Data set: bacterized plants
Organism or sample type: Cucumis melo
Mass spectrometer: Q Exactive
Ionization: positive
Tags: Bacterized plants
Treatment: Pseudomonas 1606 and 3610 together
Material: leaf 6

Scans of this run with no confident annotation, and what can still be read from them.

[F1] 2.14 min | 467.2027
83.0605 / 3; 125.1074 / 31 C7H13N2+; 143.1180 / 100 C7H15N2O+; 145.0284 / 4; 163.0392 / 85 C9H7O3+; 269.1282 / 3; 305.1704 / 3; 307.0811 / 5 C15H15O7+; 467.2024 / 4 C22H31N2O9+ precursor
Interpretation: Ion formula probably C22H31N2O9+.

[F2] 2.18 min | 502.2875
83.0856 / 29 C6H11+; 85.0284 / 19 C4H5O2+; 97.0284 / 5 C5H5O2+; 121.0650 / 11 C8H9O+; 125.1325 / 18 C9H17+; 127.0384 / 5 C6H7O3+; 143.1432 / 100 C9H19O+; 145.0496 / 14 C6H9O4+; 146.0603 / 16; 147.0438 / 20 C9H7O2+; 147.0634 / 11; 161.1535 / 24 C9H21O2+; 163.1333 / 20 C8H19O3+; 456.1268 / 5
Interpretation: Ion formula probably C21H44NO12+.

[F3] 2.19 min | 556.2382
119.0492 / 33 C8H7O+; 131.0492 / 31 C9H7O+; 137.0598 / 100 C8H9O2+; 147.0442 / 16 C9H7O2+; 151.0755 / 28 C9H11O2+; 161.0599 / 49 C10H9O2+; 163.0754 / 22 C10H11O2+; 175.0756 / 27 C11H11O2+; 179.0705 / 31 C10H11O3+; 187.0755 / 21 C12H11O2+; 205.0860 / 19 C12H13O3+; 279.1010 / 13 C18H15O3+; 309.1122 / 18; 311.1261 / 14
Interpretation: [M+NH4]+ of C26H34O12; a weak lead is COc1cc(C(OC2OC(CO)C(O)C(O)C2O)C(CO)Oc2ccc(C=CCO)cc2OC)ccc1O or something close to it.
Structure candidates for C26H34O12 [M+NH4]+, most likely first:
Citrusin A, COc1cc(C=CCO)ccc1OC(CO)C(O)c1ccc(OC2OC(CO)C(O)C(O)C2O)c(OC)c1, p=30%
COc1ccc(C(OC2OC(CO)C(O)C(O)C2O)C(CO)Oc2ccc(C=CCO)cc2OC)cc1O, p=13%
COc1cc(C(OC2OC(CO)C(O)C(O)C2O)C(CO)Oc2ccc(C=CCO)cc2OC)ccc1O, p=11%
COc1cc(C(O)C(CO)Oc2ccc(C=CCOC3OC(CO)C(O)C(O)C3O)cc2OC)ccc1O, p=7%
COc1cc(C(O)C(COC2OC(CO)C(O)C(O)C2O)Oc2ccc(C=CCO)cc2OC)ccc1O, p=7%
not listed, p=32%

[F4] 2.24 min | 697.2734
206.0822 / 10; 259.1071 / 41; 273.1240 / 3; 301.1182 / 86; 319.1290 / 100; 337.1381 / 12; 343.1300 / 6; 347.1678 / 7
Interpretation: Tentative formulas, best first: C37H42N2NaO10+ (score 0.17, explains 88%).

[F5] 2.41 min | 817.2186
119.0490 / 8 C8H7O+; 147.0439 / 8 C9H7O2+; 175.0390 / 34 C10H7O3+; 207.0653 / 100 C11H11O4+; 287.0545 / 3; 299.0547 / 18 C16H11O6+; 329.0654 / 32 C17H13O7+; 351.1072 / 6 C17H19O8+; 353.0659 / 16 C19H13O7+; 383.0763 / 8 C20H15O8+; 395.0762 / 7 C21H15O8+; 413.0868 / 4 C21H17O9+; 431.0977 / 9 C21H19O10+; 449.1079 / 9 C21H21O11+
Interpretation: [M+H]+ of C38H40O20; a weak lead is 7-O-(6-sinapoylglucosyl)isoorientin, COc1cc(C=CC(=O)OCC2OC(Oc3cc4oc(-c5ccc(O)c(O)c5)cc(=O)c4c(O)c3C3OC(CO)C(O)C(O)C3O)C(O)C(O)C2O)cc(OC)c1O or something close to it. Likely class: Flavonoids.
Structure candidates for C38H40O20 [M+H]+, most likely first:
7-O-(6-sinapoylglucosyl)isoorientin, COc1cc(C=CC(=O)OCC2OC(Oc3cc4oc(-c5ccc(O)c(O)c5)cc(=O)c4c(O)c3C3OC(CO)C(O)C(O)C3O)C(O)C(O)C2O)cc(OC)c1O, p=27%
not listed, p=73%

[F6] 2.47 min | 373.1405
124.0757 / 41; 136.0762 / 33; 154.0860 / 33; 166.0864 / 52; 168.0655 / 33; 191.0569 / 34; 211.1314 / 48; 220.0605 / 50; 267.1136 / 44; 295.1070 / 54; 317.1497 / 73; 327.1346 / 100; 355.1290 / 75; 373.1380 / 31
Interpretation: Precursor loses H2O to 355.1290, CH2O2 to 327.1346. Tentative formulas, best first: C19H21N2O6+ (score 0.81, explains 90%). If right, neutral C19H20N2O6, [M+H]+. If C19H21N2O6+: assigned ions: 355.1290 C19H19N2O5+, 327.1346 C18H19N2O4+, 317.1497 C17H21N2O4+, 295.1070 C17H15N2O3+, 267.1136 C16H15N2O2+, 220.0605 C11H10NO4+, 168.0655 C8H10NO3+, 166.0864 C9H12NO2+, 154.0860 C8H12NO2+, 136.0762 C8H10NO+, 124.0757 C7H10NO+.

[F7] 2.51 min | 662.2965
95.0854 / 4; 109.1014 / 12 C8H13+; 111.0803 / 7 C7H11O+; 121.1015 / 3; 123.1168 / 3; 135.0441 / 13 C8H7O2+; 163.0392 / 53 C9H7O3+; 175.0758 / 22 C11H11O2+; 181.0495 / 34 C9H9O4+; 221.0811 / 100 C12H13O4+; 229.0860 / 7 C14H13O3+; 257.1536 / 20 C17H21O2+; 285.1482 / 34 C18H21O3+; 303.1593 / 30 C18H23O4+
Interpretation: Ion formula probably C37H44NO10+.

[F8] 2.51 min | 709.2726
110.0964 / 19 C7H12N+; 120.0808 / 21 C8H10N+; 124.0756 / 22 C7H10NO+; 138.0914 / 100 C8H12NO+; 164.0709 / 29 C9H10NO2+; 167.0941 / 20 C9H13NO2+•; 175.0901 / 17; 182.0814 / 17 C9H12NO3+; 295.1077 / 25 C17H15N2O3+; 301.1173 / 31; 319.1289 / 21 C16H19N2O5+; 340.1050 / 17 C18H16N2O5+•; 341.1146 / 18 C18H17N2O5+; 358.1175 / 28 C21H16N3O3+
Interpretation: Ion formula probably C35H41N4O12+.

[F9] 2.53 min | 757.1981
147.0441 / 17 C9H7O2+; 163.0391 / 100 C9H7O3+; 283.0600 / 30 C16H11O5+; 299.0547 / 7 C16H11O6+; 307.0816 / 7 C15H15O7+; 313.0704 / 51 C17H13O6+; 329.0655 / 13 C17H13O7+; 337.0706 / 23 C19H13O6+; 353.0661 / 6 C19H13O7+; 367.0815 / 12 C20H15O7+; 379.0816 / 9 C21H15O7+; 397.0922 / 8 C21H17O8+; 415.1027 / 14 C21H19O9+; 433.1131 / 13 C21H21O10+
Interpretation: [M+H]+ of C36H36O18; a weak lead is O=C(C=Cc1ccc(O)c(O)c1)OCC1OC(OC2C(c3c(O)cc4oc(-c5ccc(O)cc5)cc(=O)c4c3O)OC(CO)C(O)C2O)C(O)C(O)C1O or something close to it.
Structure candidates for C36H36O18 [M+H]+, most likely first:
O=C(C=Cc1ccc(O)c(O)c1)OCC1OC(OC2C(c3c(O)cc4oc(-c5ccc(O)cc5)cc(=O)c4c3O)OC(CO)C(O)C2O)C(O)C(O)C1O, p=23%
Isovitexin 7-O-(6'''-caffeoyl)-glucopyranoside, O=C(C=Cc1ccc(O)c(O)c1)OCC1OC(Oc2cc3oc(-c4ccc(O)cc4)cc(=O)c3c(O)c2C2OC(CO)C(O)C(O)C2O)C(O)C(O)C1O, p=8%
not listed, p=69%

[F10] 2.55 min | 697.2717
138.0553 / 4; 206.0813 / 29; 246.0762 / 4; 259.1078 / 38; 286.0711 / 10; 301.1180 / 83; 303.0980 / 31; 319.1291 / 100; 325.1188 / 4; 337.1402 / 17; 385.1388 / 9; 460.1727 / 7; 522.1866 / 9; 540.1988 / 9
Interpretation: Tentative formulas, best first: C34H41N4O12+ (score 0.10, explains 100%).

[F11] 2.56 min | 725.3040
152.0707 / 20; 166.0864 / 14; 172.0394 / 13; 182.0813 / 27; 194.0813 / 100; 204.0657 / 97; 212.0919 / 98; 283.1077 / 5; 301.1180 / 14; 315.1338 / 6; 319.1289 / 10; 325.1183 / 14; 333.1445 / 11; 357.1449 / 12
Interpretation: Small ions: 152.0707 C8H10NO2+. Tentative formulas, best first: C36H45N4O12+ (score 0.10, explains 100%).

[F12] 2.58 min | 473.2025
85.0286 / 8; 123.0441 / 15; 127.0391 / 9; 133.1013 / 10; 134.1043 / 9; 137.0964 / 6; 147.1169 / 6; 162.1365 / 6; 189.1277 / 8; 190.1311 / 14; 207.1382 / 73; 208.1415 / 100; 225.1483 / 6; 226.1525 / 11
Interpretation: Ion formula probably C22H33O11+. Some main peaks are unassigned, so the spectrum may be mixed.

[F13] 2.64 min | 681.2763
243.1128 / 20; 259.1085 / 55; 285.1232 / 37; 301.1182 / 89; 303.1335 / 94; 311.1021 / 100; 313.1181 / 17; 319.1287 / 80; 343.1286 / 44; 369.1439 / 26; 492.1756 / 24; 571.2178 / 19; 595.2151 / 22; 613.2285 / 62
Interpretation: Unknown.

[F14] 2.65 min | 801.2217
145.0285 / 28 C9H5O2+; 177.0547 / 100 C10H9O3+; 191.0706 / 16 C11H11O3+; 207.0651 / 11 C11H11O4+; 313.0696 / 23; 321.0953 / 11; 343.0817 / 36 C18H15O7+; 367.0822 / 17 C20H15O7+; 397.0928 / 9 C21H17O8+; 427.1017 / 7 C22H19O9+; 445.1143 / 9 C22H21O10+
Interpretation: C38H41O19+; most likely C38H40O19 as [M+H]+. No structure assigned. A better scan would help confirm this.

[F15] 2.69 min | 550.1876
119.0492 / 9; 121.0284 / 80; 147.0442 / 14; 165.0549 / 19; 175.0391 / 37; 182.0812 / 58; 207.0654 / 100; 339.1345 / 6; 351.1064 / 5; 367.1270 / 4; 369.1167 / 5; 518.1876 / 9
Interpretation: Tentative formulas, best first: C21H32N3O14+ (score 0.17, explains 93%).

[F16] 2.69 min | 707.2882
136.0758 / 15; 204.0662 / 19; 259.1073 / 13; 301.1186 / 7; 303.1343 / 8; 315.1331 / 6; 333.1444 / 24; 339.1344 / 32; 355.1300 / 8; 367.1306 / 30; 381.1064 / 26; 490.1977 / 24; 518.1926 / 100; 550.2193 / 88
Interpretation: Small ions: 136.0758 C8H10NO+. Often a marker: 136.0758 (tyrosine immonium); isomers are possible.

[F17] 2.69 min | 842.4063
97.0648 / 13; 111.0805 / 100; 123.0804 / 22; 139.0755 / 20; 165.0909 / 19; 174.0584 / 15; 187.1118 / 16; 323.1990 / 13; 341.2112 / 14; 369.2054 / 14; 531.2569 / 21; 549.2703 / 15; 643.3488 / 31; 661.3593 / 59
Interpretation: Small ions: 123.0804 C8H11O+, 111.0805 C7H11O+, 97.0648 C6H9O+.

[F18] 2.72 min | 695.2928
138.0915 / 43 C8H12NO+; 164.0708 / 31 C9H10NO2+; 166.0865 / 89 C9H12NO2+; 172.0395 / 20 C10H6NO2+; 182.0814 / 27 C9H12NO3+; 204.0658 / 99 C11H10NO3+; 285.1232 / 17 C16H17N2O3+; 303.1337 / 18 C16H19N2O4+; 325.1184 / 52 C18H17N2O4+; 341.1135 / 27 C18H17N2O5+; 353.1135 / 21 C19H17N2O5+; 357.1452 / 17 C19H21N2O5+; 506.1925 / 100 C27H28N3O7+; 538.2189 / 26 C28H32N3O8+
Interpretation: C35H43N4O11+; most likely C35H42N4O11 as [M+H]+. No structure assigned.

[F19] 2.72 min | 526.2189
124.0758 / 18 C7H10NO+; 138.0914 / 12 C8H12NO+; 166.0865 / 14 C9H12NO2+; 168.0657 / 15 C8H10NO3+; 174.0551 / 8 C10H8NO2+; 190.0500 / 22 C10H8NO3+; 204.0658 / 24 C11H10NO3+; 206.0813 / 11 C11H12NO3+; 297.1233 / 16 C17H17N2O3+; 307.1075 / 9 C18H15N2O3+; 325.1183 / 100 C18H17N2O4+; 341.1136 / 10 C18H17N2O5+; 343.1295 / 16 C18H19N2O5+; 494.1923 / 33 C26H28N3O7+
Interpretation: C27H32N3O8+; most likely C27H31N3O8 as [M+H]+. No structure assigned.

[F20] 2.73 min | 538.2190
110.0965 / 22 C7H12N+; 138.0914 / 45 C8H12NO+; 166.0865 / 100 C9H12NO2+; 172.0394 / 19 C10H6NO2+; 190.0503 / 11 C10H8NO3+; 204.0657 / 21 C11H10NO3+; 278.0657 / 12 C13H12NO6+; 293.0919 / 16 C17H13N2O3+; 325.1181 / 24 C18H17N2O4+; 341.1137 / 32 C18H17N2O5+; 353.1138 / 29 C19H17N2O5+; 478.1985 / 12 C26H28N3O6+; 488.1823 / 16 C27H26N3O6+; 506.1928 / 61 C27H28N3O7+
Interpretation: C28H32N3O8+; most likely C28H31N3O8 as [M+H]+. No structure assigned.

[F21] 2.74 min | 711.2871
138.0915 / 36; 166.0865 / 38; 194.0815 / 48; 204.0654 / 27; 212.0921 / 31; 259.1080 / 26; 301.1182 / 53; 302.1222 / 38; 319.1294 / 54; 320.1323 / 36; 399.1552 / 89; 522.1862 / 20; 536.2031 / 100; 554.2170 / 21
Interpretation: Small ions: 138.0915 C8H12NO+.

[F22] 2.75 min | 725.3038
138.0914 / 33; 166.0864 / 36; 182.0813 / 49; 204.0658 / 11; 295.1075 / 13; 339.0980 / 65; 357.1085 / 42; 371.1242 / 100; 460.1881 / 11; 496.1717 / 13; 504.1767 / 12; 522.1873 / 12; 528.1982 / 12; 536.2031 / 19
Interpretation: Small ions: 138.0914 C8H12NO+. Tentative formulas, best first: C36H45N4O12+ (score 0.10, explains 100%).

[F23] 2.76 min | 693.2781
172.0394 / 4; 204.0657 / 22 C11H10NO3+; 255.1130 / 4; 259.1077 / 41 C14H15N2O3+; 273.1234 / 5 C15H17N2O3+; 301.1180 / 86 C16H17N2O4+; 319.1289 / 100 C16H19N2O5+; 325.1182 / 6 C18H17N2O4+; 337.1394 / 14 C16H21N2O6+; 675.2669 / 4 C35H39N4O10+
Interpretation: C35H41N4O11+; most likely C35H40N4O11 as [M+H]+. No structure assigned.

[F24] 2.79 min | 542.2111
110.0965 / 22 C7H12N+; 138.0913 / 54 C8H12NO+; 163.0393 / 86 C9H7O3+; 166.0863 / 100 C9H12NO2+; 207.0656 / 27 C11H11O4+; 295.1081 / 23 C17H15N2O3+; 299.1650 / 50 C19H23O3+; 317.1761 / 23 C19H25O4+; 327.0990 / 23 C17H15N2O5+; 339.0973 / 30 C18H15N2O5+; 359.1238 / 35 C18H19N2O6+; 371.1231 / 23 C19H19N2O6+; 464.1826 / 32 C25H26N3O6+; 492.1740 / 49
Interpretation: Ion formula probably C27H32N3O9+. A better scan would help confirm this.

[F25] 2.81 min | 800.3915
111.0805 / 50 C7H11O+; 122.0272 / 16 C3H8NO2S+; 137.0958 / 6 C9H13O+; 139.0754 / 17 C8H11O2+; 165.0909 / 12 C10H13O2+; 183.1169 / 6 C14H15+; 323.2007 / 9 C22H27O2+; 341.2102 / 8 C22H29O3+; 369.2073 / 21 C23H29O4+; 387.2159 / 18; 481.2955 / 45 C30H41O5+; 499.3060 / 100 C30H43O6+; 638.3373 / 11 C33H52NO9S+; 661.3555 / 12
Interpretation: C39H62NO14S+; most likely C39H61NO14S as [M+H]+. No structure assigned. Likely class: Steroids and steroid derivatives.
Structure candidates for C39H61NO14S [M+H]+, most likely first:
CC1(C)C(=O)C(OC2OC(CO)C(O)C(O)C2O)CC2C1=CCC1C2(C)C(=O)CC2(C)C(C(C)(O)C(=O)CC(SCC(N)C(=O)O)C(C)(C)O)C(O)CC12C (in silico), p=14%
not listed, p=86%

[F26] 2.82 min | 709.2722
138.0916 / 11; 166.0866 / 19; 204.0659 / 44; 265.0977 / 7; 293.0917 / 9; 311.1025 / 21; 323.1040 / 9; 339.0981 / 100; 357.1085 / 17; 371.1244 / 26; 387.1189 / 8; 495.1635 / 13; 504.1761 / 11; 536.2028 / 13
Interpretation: Small ions: 166.0866 C9H12NO2+, 138.0916 C8H12NO+. Tentative formulas, best first: C35H41N4O12+ (score 0.09, explains 100%).

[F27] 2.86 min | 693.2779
136.0758 / 16 C8H10NO+; 138.0914 / 21 C8H12NO+; 166.0864 / 40 C9H12NO2+; 204.0658 / 26 C11H10NO3+; 259.1076 / 46 C14H15N2O3+; 301.1180 / 89 C16H17N2O4+; 311.1026 / 16 C17H15N2O4+; 319.1289 / 100 C16H19N2O5+; 325.1185 / 15 C18H17N2O4+; 339.0980 / 36 C18H15N2O5+; 351.0973 / 20 C19H15N2O5+; 371.1241 / 83 C19H19N2O6+; 504.1763 / 29 C27H26N3O7+; 536.2025 / 35 C28H30N3O8+
Interpretation: C35H41N4O11+; most likely C35H40N4O11 as [M+H]+. No structure assigned.

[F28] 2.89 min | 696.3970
95.0492 / 41 C6H7O+; 111.0805 / 74 C7H11O+; 113.0599 / 36 C6H9O2+; 123.0804 / 46 C8H11O+; 135.0804 / 58 C9H11O+; 139.0755 / 43 C8H11O2+; 166.0864 / 69 C9H12NO2+; 175.1118 / 37 C12H15O+; 189.1275 / 37 C13H17O+; 463.2854 / 69; 481.2955 / 100; 499.3053 / 57 C30H43O6+; 507.1968 / 47; 595.3265 / 33 C35H47O8+
Interpretation: Composition C36H58NO12+; not identified further. Likely class: Steroids and steroid derivatives.

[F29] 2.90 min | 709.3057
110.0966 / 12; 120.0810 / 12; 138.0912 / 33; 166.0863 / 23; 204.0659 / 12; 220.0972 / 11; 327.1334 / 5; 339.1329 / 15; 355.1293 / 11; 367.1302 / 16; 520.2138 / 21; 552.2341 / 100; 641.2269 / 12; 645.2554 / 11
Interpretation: Small ions: 138.0912 C8H12NO+, 120.0810 C8H10N+, 110.0966 C7H12N+.
